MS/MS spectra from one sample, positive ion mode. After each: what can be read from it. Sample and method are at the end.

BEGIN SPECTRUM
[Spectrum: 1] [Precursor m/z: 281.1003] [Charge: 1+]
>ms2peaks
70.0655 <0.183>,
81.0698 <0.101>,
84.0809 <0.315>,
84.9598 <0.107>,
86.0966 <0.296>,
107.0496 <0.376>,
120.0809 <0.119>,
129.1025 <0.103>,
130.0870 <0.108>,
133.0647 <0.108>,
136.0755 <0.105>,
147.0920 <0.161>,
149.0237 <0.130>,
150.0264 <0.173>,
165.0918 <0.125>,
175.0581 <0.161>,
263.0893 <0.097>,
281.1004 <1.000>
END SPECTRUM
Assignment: Mass differences fit H2O to 263.0893. Low-mass fragments fit 130.0870 C6H12NO2+, 120.0809 C8H10N+, 86.0966 C5H12N+, 84.0809 C5H10N+, 81.0698 C6H9+, 70.0655 C4H8N+. Commonly read as 120.0809 (phenylalanine immonium), 86.0966 (leucine or isoleucine immonium), 84.0809 (lysine or pipecolate immonium), though other structures fit. No confident formula. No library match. Observed at 1.4 min.

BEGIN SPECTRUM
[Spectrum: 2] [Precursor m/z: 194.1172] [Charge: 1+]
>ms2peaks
58.0657 <0.153> <C3H8N+ loss of C8H8O2>,
59.0497 <0.192> <C3H7O+ loss of C8H9NO>,
70.0656 <0.264> <C4H8N+ loss of C7H8O2>,
89.0598 <0.528>,
95.0494 <0.141> <C6H7O+ loss of C5H9NO>,
107.0856 <0.165> <C8H11+ loss of C3H5NO2>,
111.0443 <0.142> <C6H7O2+ loss of C5H9N>,
121.1011 <0.141> <C9H13+ loss of C2H3NO2>,
135.0442 <0.481> <C8H7O2+ loss of C3H9N>,
141.0259 <0.161>,
141.9705 <0.161>,
149.0966 <0.131> <C10H13O+ loss of CH3NO>,
167.0701 <0.177>,
170.9736 <0.319>,
177.0909 <0.202> <C11H13O2+ loss of NH3>,
177.1639 <0.166>,
178.1225 <0.292>,
194.1177 <1.000> <C11H16NO2+ precursor>
END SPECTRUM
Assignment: Likely formula C11H15NO2 ([M+H]+, ion C11H16NO2+). Estimated probability 0.77. Observed at 1.4 min.

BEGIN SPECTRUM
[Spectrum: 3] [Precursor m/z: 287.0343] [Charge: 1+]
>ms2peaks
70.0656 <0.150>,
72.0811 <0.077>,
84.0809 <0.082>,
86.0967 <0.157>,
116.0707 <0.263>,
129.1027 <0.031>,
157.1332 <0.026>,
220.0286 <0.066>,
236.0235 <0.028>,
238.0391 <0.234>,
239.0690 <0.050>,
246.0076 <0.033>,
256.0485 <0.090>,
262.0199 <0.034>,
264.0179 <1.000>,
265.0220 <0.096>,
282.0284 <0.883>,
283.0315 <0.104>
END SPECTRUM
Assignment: Low-mass fragments fit 86.0967 C5H12N+, 84.0809 C5H10N+, 72.0811 C4H10N+, 70.0656 C4H8N+. Commonly read as 86.0967 (leucine or isoleucine immonium), though other structures fit. No confident formula. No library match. Observed at 1.6 min.

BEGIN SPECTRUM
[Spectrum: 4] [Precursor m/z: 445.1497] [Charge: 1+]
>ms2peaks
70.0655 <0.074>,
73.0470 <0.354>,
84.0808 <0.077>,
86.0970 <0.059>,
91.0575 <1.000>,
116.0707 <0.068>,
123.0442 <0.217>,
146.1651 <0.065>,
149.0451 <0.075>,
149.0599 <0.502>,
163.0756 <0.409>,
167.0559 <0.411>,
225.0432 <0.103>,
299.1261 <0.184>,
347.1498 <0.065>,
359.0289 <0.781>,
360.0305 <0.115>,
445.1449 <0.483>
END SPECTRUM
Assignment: Reads as siloxane background ion. Estimated probability 0.95. Observed at 1.4 min.

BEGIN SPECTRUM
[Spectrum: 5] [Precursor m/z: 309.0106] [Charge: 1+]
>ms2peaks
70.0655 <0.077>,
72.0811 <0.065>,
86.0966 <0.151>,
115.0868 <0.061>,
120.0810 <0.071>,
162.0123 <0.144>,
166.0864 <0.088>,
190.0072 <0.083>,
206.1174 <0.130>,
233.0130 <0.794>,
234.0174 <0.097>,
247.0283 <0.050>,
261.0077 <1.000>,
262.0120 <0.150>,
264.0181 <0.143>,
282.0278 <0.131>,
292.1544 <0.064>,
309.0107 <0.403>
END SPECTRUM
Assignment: Mass differences fit CH4S to 261.0077. Low-mass fragments fit 86.0966 C5H12N+, 72.0811 C4H10N+, 70.0655 C4H8N+. Commonly read as 86.0966 (leucine or isoleucine immonium), though other structures fit. No confident formula. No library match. Observed at 1.6 min.

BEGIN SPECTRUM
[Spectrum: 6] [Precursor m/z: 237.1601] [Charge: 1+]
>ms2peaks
70.0653 <0.054> <C4H8N+ loss of C9H13NO2>,
71.0858 <0.098> <C5H11+ loss of C8H10N2O2>,
86.0967 <0.075> <C5H12N+ loss of C8H9NO2>,
114.1026 <0.045>,
121.0761 <0.060> <C7H9N2+ loss of C6H12O2>,
123.0918 <0.327> <C7H11N2+ loss of C6H10O2>,
136.0759 <0.330> <C8H10NO+ loss of C5H11NO>,
137.1071 <0.067> <C8H13N2+ loss of C5H8O2>,
162.0551 <0.166>,
167.0817 <0.295> <C8H11N2O2+ loss of C5H10>,
178.0865 <0.300> <C10H12NO2+ loss of C3H9N>,
193.1701 <0.921> <C12H21N2+ loss of CO2>,
194.1734 <0.156>,
195.1130 <0.402> <C10H15N2O2+ loss of C3H6>,
196.1174 <0.043>,
208.0606 <0.091>,
213.9234 <0.045>,
237.1600 <1.000> <C13H21N2O2+ precursor>
END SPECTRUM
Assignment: Composition C13H21N2O2+; not identified further. This scan alone may not settle the call. Estimated probability 0.94. Observed at 1.6 min.

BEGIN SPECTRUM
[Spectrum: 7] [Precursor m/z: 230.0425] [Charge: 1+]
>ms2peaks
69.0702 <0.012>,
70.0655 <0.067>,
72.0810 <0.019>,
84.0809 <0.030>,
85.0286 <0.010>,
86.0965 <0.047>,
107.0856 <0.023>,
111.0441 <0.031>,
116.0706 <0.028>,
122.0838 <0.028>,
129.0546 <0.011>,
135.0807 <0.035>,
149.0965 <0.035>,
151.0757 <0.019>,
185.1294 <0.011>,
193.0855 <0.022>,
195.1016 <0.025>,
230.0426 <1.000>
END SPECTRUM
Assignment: Composition C10H9NNaO4+; not identified further. This ion alone may not settle the call. Observed at 1.6 min.

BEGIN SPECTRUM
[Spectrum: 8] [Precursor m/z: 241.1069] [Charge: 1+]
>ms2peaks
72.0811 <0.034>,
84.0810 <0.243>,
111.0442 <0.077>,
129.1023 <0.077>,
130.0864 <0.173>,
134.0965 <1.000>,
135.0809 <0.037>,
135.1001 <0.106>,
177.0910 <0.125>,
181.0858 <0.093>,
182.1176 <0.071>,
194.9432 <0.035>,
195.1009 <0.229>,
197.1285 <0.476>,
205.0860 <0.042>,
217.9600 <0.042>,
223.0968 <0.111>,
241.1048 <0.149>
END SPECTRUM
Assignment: Mass differences fit H2O to 223.0968, CH2O2 to 195.1009, CH2O2 + H2O to 177.0910. Low-mass fragments fit 134.0965 C9H12N+, 84.0810 C5H10N+. Commonly read as 84.0810 (lysine or pipecolate immonium), though other structures fit. No confident formula. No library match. Observed at 1.4 min.

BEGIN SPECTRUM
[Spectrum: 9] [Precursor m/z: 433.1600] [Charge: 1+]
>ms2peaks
57.0703 <0.037>,
70.0654 <0.251> <C4H8N+>,
71.0856 <0.109> <C5H11+>,
72.0813 <0.047> <C4H10N+>,
84.0806 <0.050> <C5H10N+>,
85.1013 <0.078> <C6H13+>,
86.0965 <0.048> <C5H12N+>,
115.0866 <0.394> <C5H11N2O+>,
116.0706 <0.674> <C5H10NO2+>,
133.0972 <1.000> <C5H13N2O2+>,
139.0390 <0.048> <C7H7O3+>,
149.0231 <0.053> <C8H5O3+>,
165.0184 <0.154> <C8H5O4+>,
183.0288 <0.191> <C8H7O5+>,
205.0480 <0.063>,
301.0706 <0.298> <C16H13O6+ loss of C5H12N2O2>,
304.9767 <0.037>,
308.9041 <0.045>
END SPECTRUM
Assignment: Ion formula probably C21H25N2O8+. Estimated probability 0.70. Observed at 1.5 min.

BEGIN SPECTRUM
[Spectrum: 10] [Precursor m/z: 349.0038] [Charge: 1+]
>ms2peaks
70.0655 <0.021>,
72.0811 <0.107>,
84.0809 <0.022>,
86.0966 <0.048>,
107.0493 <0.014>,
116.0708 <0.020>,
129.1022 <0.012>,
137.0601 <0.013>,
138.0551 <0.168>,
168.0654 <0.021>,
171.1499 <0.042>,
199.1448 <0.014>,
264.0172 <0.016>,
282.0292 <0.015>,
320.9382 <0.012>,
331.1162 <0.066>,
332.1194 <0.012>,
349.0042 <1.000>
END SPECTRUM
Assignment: Ion formula probably C11H10N4NaO4S2+. This ion alone may not settle the call. Observed at 1.5 min.

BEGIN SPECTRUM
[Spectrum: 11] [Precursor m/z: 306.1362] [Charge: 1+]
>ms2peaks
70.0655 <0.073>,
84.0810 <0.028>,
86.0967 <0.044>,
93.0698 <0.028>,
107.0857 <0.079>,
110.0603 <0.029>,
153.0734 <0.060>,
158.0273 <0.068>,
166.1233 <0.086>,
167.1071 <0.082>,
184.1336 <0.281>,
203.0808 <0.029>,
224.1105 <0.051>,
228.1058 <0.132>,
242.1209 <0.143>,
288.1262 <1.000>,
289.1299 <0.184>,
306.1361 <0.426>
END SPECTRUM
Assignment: Ion formula probably C16H20NO5+. This scan alone may not settle the call. Observed at 1.5 min.

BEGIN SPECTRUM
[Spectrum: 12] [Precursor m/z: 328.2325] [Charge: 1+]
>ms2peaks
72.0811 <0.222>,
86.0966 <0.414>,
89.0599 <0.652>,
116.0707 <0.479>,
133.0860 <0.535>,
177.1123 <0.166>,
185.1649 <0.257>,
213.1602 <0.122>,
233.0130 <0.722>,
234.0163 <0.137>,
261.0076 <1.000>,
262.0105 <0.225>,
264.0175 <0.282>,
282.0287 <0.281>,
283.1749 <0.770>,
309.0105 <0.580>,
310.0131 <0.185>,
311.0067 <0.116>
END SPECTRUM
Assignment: Ion formula probably C14H34NO7+. This scan alone may not settle the call. Much of the strong signal is not assigned to this ion. Observed at 1.6 min.

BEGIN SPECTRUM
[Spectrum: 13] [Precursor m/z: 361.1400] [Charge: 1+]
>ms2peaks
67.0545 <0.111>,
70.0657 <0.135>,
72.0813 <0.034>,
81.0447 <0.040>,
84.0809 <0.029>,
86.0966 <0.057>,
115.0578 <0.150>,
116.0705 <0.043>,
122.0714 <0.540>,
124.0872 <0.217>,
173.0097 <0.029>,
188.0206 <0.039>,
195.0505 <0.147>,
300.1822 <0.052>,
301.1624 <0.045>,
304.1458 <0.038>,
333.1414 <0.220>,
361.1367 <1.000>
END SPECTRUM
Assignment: Ion formula probably C18H21N2O6+. This spectrum alone may not be enough to confirm it. Observed at 1.5 min.

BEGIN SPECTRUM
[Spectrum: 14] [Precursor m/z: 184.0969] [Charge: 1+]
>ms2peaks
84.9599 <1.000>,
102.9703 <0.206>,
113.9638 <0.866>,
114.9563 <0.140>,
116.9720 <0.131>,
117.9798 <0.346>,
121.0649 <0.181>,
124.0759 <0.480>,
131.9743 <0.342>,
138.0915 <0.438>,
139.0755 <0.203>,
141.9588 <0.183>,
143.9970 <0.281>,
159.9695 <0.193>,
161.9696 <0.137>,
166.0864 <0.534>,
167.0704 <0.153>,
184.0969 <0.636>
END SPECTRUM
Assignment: Composition C9H14NO3+; not identified further. This scan alone may not settle the call. Much of the strong signal is not assigned to this ion. Observed at 1.5 min.

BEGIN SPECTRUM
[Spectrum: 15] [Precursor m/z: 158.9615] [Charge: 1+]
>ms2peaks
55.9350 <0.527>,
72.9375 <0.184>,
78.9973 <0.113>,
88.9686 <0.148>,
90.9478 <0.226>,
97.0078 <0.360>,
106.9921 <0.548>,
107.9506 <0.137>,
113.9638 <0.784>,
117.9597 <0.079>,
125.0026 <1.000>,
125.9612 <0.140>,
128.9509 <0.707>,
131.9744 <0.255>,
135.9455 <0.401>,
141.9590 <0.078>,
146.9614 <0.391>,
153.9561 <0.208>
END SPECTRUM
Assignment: Reads as inorganic or metal-containing ion. Estimated probability 0.80. Observed at 1.5 min.

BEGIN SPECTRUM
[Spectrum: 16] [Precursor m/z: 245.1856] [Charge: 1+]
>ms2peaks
70.0656 <0.050> <C4H8N+ loss of C8H17NO3>,
71.0858 <0.058> <C5H11+ loss of C7H14N2O3>,
84.0810 <0.448> <C5H10N+ loss of C7H15NO3>,
85.0286 <0.120> <C4H5O2+ loss of C8H20N2O>,
86.0966 <1.000> <C5H12N+ loss of C7H13NO3>,
87.1000 <0.062>,
99.0806 <0.077> <C6H11O+ loss of C6H14N2O2>,
121.0649 <0.132> <C8H9O+ loss of C4H16N2O2>,
122.0682 <0.116>,
129.1023 <0.557> <C6H13N2O+ loss of C6H12O2>,
130.0865 <0.287> <C6H12NO2+ loss of C6H13NO>,
147.1129 <0.191> <C6H15N2O2+ loss of C6H10O>,
173.1286 <0.054> <C8H17N2O2+ loss of C4H8O>,
182.1541 <0.051> <C11H20NO+ loss of CH5NO2>,
199.1080 <0.058>,
200.9989 <0.108>,
210.0039 <0.184>,
245.1861 <0.371> <C12H25N2O3+ precursor>
END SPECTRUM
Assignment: [M+H]+ of C12H24N2O3; a weak lead is Leucylleucine, CC(C)CC(N)C(=O)NC(CC(C)C)C(=O)O or something close to it. Class: Carboxylic acids and derivatives. Estimated probability 0.65. Observed at 1.6 min.
Ranked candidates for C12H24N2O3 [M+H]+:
- 11% Leucylleucine, CC(C)CC(N)C(=O)NC(CC(C)C)C(=O)O
- 6% Isoleucylisoleucine, CCC(C)C(N)C(=O)NC(C(=O)O)C(C)CC
- 6% H-Leu-Ile-OH, CCC(C)C(NC(=O)C(N)CC(C)C)C(=O)O
- 3% H-Ile-Leu-OH, CCC(C)C(N)C(=O)NC(CC(C)C)C(=O)O
- 74% none of these

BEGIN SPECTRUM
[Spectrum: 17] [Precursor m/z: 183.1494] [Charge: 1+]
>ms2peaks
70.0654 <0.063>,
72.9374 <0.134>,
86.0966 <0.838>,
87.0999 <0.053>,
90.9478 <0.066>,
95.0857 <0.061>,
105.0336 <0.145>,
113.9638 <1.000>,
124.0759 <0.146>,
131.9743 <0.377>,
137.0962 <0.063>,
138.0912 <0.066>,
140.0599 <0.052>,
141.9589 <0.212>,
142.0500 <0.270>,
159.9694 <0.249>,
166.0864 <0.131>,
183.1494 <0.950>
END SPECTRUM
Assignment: Ion formula probably C10H19N2O+. This ion alone may not settle the call. Much of the strong signal is not assigned to this ion. Observed at 1.5 min.

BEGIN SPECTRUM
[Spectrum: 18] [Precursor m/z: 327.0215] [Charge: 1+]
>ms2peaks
89.0599 <0.099>,
133.0861 <0.070>,
162.0121 <0.089> <C7H4N3S+ loss of C4H7NO4S>,
177.1124 <0.027>,
190.0072 <0.069>,
233.0130 <0.701> <C9H5N4O2S+ loss of C2H6O2S>,
234.0168 <0.089>,
246.0212 <0.020>,
247.0285 <0.036>,
261.0077 <1.000>,
262.0114 <0.164>,
280.0078 <0.032>,
283.1749 <0.108>,
309.0106 <0.641> <C11H9N4O3S2+ loss of H2O>,
310.0134 <0.119>
END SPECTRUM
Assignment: [M+H]+ of C11H10N4O4S2; best candidate, uncertain: Hirudonucleodisulfide b, CSc1c(C(O)CO)sc2nc3[nH]c(=O)[nH]c(=O)c3nc12. Class: Pteridines and derivatives. Estimated probability 0.68. Observed at 1.5 min.
Ranked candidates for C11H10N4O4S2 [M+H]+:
- 68% Hirudonucleodisulfide b, CSc1c(C(O)CO)sc2nc3[nH]c(=O)[nH]c(=O)c3nc12
- 32% none of these

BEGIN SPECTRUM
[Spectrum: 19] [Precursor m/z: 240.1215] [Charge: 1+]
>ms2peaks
55.0547 <0.041> <C4H7+ loss of C8H11NO4>,
84.0811 <0.278> <C5H10N+ loss of C7H8O4>,
89.0599 <0.120> <C4H9O2+ loss of C8H9NO2>,
95.0855 <0.039>,
105.0337 <0.113> <C7H5O+ loss of C5H13NO3>,
130.0862 <0.216> <C6H12NO2+ loss of C6H6O2>,
134.0965 <1.000> <C9H12N+ loss of C3H6O4>,
149.0967 <0.040> <C10H13O+ loss of C2H5NO3>,
152.0706 <0.042> <C8H10NO2+ loss of C4H8O2>,
163.0755 <0.152> <C10H11O2+ loss of C2H7NO2>,
177.0914 <0.148> <C11H13O2+ loss of CH5NO2>,
181.0865 <0.083> <C10H13O3+ loss of C2H5NO>,
195.1009 <0.268> <C11H15O3+ loss of CH3NO>,
197.1285 <0.491>,
205.0864 <0.048> <C12H13O3+ loss of H2O + NH3>,
217.9603 <0.077>,
223.0958 <0.179> <C12H15O4+ loss of NH3>,
240.1193 <0.159>
END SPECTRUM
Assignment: Ion formula probably C12H18NO4+. This scan alone may not settle the call. Estimated probability 0.78. Observed at 1.4 min.

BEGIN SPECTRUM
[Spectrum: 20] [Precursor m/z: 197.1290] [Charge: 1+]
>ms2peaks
81.0701 <0.127> <C6H9+ loss of C4H8N2O2>,
83.0606 <0.252> <C4H7N2+ loss of C6H10O2>,
84.0810 <0.228> <C5H10N+ loss of C5H7NO2>,
93.0700 <0.090> <C7H9+ loss of C3H8N2O2>,
113.9640 <0.125>,
123.0810 <0.092> <C8H11O+ loss of C2H6N2O>,
126.9723 <0.127>,
130.0865 <0.143> <C6H12NO2+ loss of C4H5N>,
131.9510 <0.096>,
133.0649 <0.095> <C9H9O+ loss of CH8N2O>,
134.0965 <0.699> <C9H12N+ loss of CH5NO2>,
136.0757 <0.094> <C8H10NO+ loss of C2H7NO>,
137.0599 <0.130> <C8H9O2+ loss of C2H8N2>,
149.9618 <0.162>,
151.0756 <0.145> <C9H11O2+ loss of CH6N2>,
172.9777 <0.127>,
174.9854 <0.541>,
197.1285 <1.000> <C10H17N2O2+ precursor>
END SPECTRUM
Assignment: Ion formula probably C10H17N2O2+. This scan alone may not settle the call. Estimated probability 0.89. Observed at 1.4 min.

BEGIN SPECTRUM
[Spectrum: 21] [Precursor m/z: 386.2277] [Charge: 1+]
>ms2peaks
70.0655 <0.140> <C4H8N+>,
72.0811 <0.076> <C4H10N+>,
84.0810 <0.033> <C5H10N+>,
86.0967 <0.075> <C5H12N+>,
95.0605 <0.050> <C5H7N2+>,
110.0715 <0.322> <C5H8N3+>,
112.0871 <0.034> <C5H10N3+>,
116.0706 <0.094> <C5H10NO2+>,
136.0757 <0.203> <C8H10NO+>,
152.0708 <0.228> <C8H10NO2+>,
156.0769 <0.147> <C6H10N3O2+>,
164.0707 <0.238> <C9H10NO2+>,
170.0815 <0.166> <C8H12NO3+>,
182.0815 <0.098> <C9H12NO3+>,
229.1551 <0.089> <C11H21N2O3+ loss of C7H11NO3>,
305.1484 <0.033> <C16H21N2O4+ loss of C2H11NO2>,
340.2241 <0.164> <C17H30N3O4+ loss of CH2O2>,
386.2290 <1.000> <C18H32N3O6+ precursor>
END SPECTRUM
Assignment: Ion formula probably C18H32N3O6+. Estimated probability 0.53. Observed at 1.6 min.

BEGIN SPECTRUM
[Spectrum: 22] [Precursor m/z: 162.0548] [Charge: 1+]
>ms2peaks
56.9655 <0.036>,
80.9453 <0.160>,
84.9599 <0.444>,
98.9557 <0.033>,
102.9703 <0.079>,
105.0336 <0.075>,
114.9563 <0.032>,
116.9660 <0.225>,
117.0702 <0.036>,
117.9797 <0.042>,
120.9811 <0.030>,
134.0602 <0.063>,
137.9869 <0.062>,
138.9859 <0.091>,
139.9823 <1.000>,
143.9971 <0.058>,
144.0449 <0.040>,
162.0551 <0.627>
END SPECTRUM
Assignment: Ion formula probably C9H8NO2+. Possibly formed in the source. Much of the strong signal is not assigned to this ion. Observed at 1.5 min.

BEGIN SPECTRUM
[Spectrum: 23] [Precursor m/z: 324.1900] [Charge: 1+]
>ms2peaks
70.0655 <0.030>,
72.0811 <0.025>,
84.0810 <0.030>,
86.0968 <0.023>,
101.0595 <0.032>,
107.0605 <0.033>,
189.1033 <0.050> <C11H13N2O+ loss of C5H13NO3>,
190.0479 <0.041>,
207.1130 <1.000> <C11H15N2O2+ loss of C5H11NO2>,
208.1167 <0.104>,
219.0349 <0.028>,
296.1963 <0.031>,
306.1803 <0.061> <C16H24N3O3+ loss of H2O>,
308.0572 <0.054>
END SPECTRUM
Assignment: Ion formula probably C16H26N3O4+. Estimated probability 0.79. Observed at 1.5 min.

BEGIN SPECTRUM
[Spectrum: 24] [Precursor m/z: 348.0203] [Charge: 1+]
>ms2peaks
70.0656 <0.109> <C4H8N+>,
72.0811 <0.037>,
84.0812 <0.050>,
86.0967 <0.043>,
109.1014 <0.026>,
123.0441 <0.113> <C7H7O2+>,
138.0553 <0.352> <C7H8NO2+>,
142.1330 <0.023>,
149.0602 <0.150>,
163.0752 <0.195>,
164.0784 <0.032>,
289.2733 <0.028>,
348.0202 <1.000> <C11H11N5NaO3S2+ precursor>
END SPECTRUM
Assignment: Likely Urothion, CSc1c(C(O)CO)sc2nc3nc(N)[nH]c(=O)c3nc12 (C11H11N5O3S2, [M+Na]+). This ion alone may not settle the call. Estimated probability 0.72. Observed at 1.4 min.

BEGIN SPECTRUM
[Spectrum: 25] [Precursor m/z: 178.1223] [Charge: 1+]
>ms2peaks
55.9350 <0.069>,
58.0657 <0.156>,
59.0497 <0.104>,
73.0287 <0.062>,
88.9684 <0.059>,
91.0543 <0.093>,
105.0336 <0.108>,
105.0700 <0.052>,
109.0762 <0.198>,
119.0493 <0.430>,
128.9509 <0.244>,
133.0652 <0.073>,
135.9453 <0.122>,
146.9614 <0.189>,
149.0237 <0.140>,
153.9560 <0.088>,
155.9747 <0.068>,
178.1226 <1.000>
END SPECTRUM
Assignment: [M]+ of C11H16NO; best candidate, uncertain: trimethyl(phenacyl)azanium, C[N+](C)(C)CC(=O)c1ccccc1. Observed at 1.5 min.

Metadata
Organism: Rattus norvegicus
Mass spectrometer: Q Exactive
Material: feces
Title: ONR RatStudy
Accession: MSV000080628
